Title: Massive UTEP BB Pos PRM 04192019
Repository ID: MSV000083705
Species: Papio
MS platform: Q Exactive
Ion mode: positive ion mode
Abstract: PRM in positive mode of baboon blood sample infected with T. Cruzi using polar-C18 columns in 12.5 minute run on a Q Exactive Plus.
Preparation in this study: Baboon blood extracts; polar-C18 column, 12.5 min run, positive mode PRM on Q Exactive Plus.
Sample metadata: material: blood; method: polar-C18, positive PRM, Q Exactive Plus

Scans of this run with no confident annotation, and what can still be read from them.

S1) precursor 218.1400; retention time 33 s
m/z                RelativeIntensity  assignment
85.029             1.00               C4H5O2+
218.138            0.34               C10H20NO4+ precursor
172.097            0.21               C8H14NO3+ loss of C2H6O
102.055            0.16               C4H8NO2+
56.050             0.16               C3H6N+
174.055            0.14
128.070            0.11               C6H10NO2+ loss of C4H10O2
84.081             0.10               C5H10N+
60.081             0.10               C3H10N+
82.945             0.10
55.935             0.10
72.081             0.10               C4H10N+
70.066             0.09               C4H8N+
159.065            0.09               C7H11O4+ loss of C3H9N
202.049            0.08
126.091            0.08               C7H12NO+ loss of C3H8O3
90.948             0.07
62.982             0.07
186.087            0.06
200.128            0.06               C10H18NO3+ loss of H2O
128.951            0.06
72.938             0.05
84.045             0.05               C4H6NO+
149.961            0.05
176.972            0.03
132.958            0.03
69.034             0.03
86.097             0.03
ID: Ion formula probably C10H20NO4+. (p = 0.80)

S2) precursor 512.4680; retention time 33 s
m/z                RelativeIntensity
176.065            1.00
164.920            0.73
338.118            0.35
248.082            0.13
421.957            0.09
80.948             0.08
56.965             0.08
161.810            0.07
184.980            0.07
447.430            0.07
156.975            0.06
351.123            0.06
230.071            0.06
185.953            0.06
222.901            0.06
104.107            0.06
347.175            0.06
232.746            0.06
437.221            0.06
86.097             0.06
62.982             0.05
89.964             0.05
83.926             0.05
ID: Fragments with one fitting formula: 104.107 C5H14NO+, 86.097 C5H12N+.

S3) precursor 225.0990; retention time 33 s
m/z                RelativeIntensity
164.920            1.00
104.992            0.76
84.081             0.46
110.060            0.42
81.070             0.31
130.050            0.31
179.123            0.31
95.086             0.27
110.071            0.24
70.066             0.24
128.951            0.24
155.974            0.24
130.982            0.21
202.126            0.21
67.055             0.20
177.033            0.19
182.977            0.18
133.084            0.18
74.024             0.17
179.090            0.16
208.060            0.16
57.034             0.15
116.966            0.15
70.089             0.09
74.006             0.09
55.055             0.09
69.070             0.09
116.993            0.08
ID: Likely inorganic or metal-containing ion. A better scan would help confirm this. (p = 0.78)
